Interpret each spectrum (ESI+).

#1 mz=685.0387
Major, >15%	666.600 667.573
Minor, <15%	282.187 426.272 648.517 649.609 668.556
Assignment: Reads as inorganic or metal-containing ion. RT 633 s.

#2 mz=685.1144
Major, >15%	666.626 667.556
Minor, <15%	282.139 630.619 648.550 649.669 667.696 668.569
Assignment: Reads as inorganic or metal-containing ion. RT 719 s.

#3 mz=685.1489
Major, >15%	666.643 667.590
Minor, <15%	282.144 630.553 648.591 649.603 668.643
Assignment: Reads as inorganic or metal-containing ion. RT 712 s.

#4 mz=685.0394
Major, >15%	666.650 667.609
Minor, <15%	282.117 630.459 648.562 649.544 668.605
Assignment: Reads as inorganic or metal-containing ion. RT 755 s.

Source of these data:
Organism: Fungi
Acquired on: amaZon X
Preparation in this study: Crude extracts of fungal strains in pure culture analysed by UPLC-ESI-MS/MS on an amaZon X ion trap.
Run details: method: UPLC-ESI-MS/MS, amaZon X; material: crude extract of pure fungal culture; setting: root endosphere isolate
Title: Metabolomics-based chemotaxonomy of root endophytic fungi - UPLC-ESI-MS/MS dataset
